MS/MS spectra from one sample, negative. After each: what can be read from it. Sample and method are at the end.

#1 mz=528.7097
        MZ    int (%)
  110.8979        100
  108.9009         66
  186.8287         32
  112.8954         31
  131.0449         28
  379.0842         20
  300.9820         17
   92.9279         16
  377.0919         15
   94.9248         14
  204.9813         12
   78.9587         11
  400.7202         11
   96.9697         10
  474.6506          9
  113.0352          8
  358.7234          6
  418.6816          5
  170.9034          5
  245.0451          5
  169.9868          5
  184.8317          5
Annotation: Likely inorganic or metal-containing ion. Retention 76 s. Energy setting: 40.

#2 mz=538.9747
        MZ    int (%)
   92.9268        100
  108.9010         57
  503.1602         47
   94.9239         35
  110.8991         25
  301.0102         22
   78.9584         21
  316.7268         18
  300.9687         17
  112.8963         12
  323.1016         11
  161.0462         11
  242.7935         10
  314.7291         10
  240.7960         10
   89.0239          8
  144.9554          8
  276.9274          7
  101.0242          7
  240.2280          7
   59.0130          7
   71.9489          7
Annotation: No confident match or formula. The spectrum may be mixed. Retention 76 s. Energy setting: 40.

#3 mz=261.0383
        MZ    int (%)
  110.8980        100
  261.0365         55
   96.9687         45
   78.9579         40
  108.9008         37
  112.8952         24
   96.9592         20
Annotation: Best ion formula, uncertain: C6H14O9P-. Another ion of the same compound would help confirm this. Much of the strong signal is not assigned to this ion. The spectrum may be mixed. Retention 77 s. Energy setting: 40.

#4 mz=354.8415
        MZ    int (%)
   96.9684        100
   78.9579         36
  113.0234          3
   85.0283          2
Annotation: Likely inorganic or metal-containing ion. The spectrum may be mixed. Retention 78 s. Energy setting: 40.

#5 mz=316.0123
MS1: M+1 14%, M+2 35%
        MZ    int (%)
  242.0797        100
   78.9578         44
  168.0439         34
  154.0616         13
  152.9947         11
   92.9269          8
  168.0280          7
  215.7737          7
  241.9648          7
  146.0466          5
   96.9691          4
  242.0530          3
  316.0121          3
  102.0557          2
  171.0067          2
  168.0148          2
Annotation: Not annotated. Retention 79 s. Energy setting: 40.

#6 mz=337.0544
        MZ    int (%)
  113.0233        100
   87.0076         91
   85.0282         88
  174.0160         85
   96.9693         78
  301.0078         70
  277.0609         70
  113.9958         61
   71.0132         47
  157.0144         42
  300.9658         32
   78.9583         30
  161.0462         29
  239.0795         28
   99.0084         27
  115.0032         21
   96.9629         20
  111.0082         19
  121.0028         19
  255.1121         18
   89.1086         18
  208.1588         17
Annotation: No confident match or formula. The spectrum may be mixed. Retention 80 s. Energy setting: 40.

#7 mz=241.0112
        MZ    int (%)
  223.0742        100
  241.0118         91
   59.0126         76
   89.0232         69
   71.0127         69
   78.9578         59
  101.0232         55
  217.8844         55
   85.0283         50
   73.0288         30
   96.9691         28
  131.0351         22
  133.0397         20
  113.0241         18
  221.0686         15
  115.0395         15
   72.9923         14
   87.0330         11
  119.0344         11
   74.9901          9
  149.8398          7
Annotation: Mass differences fit C6H10O5 to 78.9578. Retention 80 s. Energy setting: 40.

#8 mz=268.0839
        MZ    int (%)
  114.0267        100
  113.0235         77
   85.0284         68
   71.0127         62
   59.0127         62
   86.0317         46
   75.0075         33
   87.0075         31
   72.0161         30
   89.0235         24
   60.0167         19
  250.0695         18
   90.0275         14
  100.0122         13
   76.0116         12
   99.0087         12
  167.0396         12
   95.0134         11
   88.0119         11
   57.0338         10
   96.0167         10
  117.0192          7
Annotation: No annotation. Retention 82 s. Energy setting: 40.

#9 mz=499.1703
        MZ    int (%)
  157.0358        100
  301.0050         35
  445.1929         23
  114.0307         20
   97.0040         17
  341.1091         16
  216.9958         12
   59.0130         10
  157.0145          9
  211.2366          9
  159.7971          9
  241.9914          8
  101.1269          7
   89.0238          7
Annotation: No annotation. The spectrum may be mixed. Retention 86 s. Energy setting: 40.

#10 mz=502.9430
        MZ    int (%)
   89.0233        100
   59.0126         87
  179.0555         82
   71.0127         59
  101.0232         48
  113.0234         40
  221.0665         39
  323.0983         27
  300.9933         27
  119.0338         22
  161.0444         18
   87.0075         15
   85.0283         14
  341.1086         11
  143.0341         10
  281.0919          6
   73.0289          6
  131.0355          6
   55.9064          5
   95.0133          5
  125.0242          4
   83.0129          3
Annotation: No confident match or formula. The spectrum may be mixed. Retention 95 s. Energy setting: 40.

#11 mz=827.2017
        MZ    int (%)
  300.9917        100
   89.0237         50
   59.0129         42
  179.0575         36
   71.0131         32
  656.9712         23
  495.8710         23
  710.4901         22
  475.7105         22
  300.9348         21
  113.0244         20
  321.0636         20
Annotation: Not annotated. The spectrum may be mixed. Retention 99 s. Energy setting: 40.

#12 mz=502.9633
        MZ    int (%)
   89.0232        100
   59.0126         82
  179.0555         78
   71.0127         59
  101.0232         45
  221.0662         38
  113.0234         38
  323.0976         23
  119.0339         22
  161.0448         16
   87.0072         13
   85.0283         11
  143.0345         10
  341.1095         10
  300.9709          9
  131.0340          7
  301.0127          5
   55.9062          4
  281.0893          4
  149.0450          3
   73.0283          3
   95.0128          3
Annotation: Not annotated. The spectrum may be mixed. Retention 100 s. Energy setting: 40.

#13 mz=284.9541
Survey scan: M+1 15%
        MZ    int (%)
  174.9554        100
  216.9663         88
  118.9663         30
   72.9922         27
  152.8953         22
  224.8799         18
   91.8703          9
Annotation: Likely inorganic or metal-containing ion. Retention 107 s. Energy setting: 40.

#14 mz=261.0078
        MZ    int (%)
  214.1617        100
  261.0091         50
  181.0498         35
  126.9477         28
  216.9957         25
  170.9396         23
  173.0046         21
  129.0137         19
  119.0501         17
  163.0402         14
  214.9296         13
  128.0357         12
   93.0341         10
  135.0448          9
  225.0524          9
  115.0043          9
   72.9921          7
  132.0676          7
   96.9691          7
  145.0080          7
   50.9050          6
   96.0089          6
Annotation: Mass differences fit SO3 to 181.0498. The spectrum may be mixed. Retention 118 s. Energy setting: 40.

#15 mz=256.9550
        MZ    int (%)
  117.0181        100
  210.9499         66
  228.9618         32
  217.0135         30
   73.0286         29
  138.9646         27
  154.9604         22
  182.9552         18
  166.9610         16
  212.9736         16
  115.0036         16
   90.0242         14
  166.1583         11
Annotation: Likely inorganic or metal-containing ion. The spectrum may be mixed. Retention 119 s. Energy setting: 40.

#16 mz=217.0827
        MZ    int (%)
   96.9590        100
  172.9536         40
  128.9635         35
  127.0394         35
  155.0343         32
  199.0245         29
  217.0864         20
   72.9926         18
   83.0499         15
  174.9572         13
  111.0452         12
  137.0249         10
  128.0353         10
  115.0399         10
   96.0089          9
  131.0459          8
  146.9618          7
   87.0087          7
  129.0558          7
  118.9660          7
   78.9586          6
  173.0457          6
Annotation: Unknown. The spectrum may be mixed. Retention 120 s. Energy setting: 40.

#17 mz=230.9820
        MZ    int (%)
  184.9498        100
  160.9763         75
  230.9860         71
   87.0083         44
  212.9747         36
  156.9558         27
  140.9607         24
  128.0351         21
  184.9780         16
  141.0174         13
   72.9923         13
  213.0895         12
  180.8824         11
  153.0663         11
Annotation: Likely inorganic or metal-containing ion. The spectrum may be mixed. Retention 125 s. Energy setting: 40.

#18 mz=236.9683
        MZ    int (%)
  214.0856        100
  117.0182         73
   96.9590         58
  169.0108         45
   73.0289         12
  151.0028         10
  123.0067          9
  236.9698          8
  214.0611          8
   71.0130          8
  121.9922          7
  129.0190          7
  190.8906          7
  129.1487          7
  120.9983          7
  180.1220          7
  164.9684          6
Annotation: Unknown. The spectrum may be mixed. Retention 127 s. Energy setting: 40.

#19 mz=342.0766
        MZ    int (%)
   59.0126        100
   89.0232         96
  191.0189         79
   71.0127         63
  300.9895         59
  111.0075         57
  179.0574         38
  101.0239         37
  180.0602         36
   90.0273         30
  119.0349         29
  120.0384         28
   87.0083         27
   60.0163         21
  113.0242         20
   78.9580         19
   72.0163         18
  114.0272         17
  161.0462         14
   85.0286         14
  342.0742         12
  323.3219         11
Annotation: Not annotated. The spectrum may be mixed. Retention 130 s. Energy setting: 40.

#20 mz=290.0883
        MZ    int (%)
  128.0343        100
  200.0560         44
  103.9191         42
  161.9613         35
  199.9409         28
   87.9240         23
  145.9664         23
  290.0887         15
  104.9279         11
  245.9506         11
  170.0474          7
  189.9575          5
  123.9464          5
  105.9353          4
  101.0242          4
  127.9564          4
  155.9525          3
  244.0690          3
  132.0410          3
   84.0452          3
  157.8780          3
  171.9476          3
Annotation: Likely formula C11H17NO8 ([M-H]-, ion C11H16NO8-). Much of the strong signal is not assigned to this ion. The spectrum may be mixed. Retention 136 s. Energy setting: 40.

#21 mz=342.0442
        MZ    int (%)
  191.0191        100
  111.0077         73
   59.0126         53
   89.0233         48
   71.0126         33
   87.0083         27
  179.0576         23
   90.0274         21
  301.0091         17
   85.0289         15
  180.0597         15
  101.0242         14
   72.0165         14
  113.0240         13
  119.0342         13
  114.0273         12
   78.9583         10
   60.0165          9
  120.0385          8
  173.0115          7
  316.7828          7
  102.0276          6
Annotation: Not annotated. The spectrum may be mixed. Retention 137 s. Energy setting: 40.

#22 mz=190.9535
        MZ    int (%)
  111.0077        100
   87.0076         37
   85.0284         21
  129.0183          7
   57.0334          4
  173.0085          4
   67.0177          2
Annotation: No confident match or formula. The spectrum may be mixed. Retention 137 s. Energy setting: 40.

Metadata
Species: Triticum aestivum
Instrument: Thermo Q Exactive HF-X Orbitrap
Study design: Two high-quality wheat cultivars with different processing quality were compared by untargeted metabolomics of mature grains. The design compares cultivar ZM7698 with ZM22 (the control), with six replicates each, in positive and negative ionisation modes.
Strain: Zhoumai 22
Extract: 80% methanol
Material: grain
Method: negative polarity, C18
Sample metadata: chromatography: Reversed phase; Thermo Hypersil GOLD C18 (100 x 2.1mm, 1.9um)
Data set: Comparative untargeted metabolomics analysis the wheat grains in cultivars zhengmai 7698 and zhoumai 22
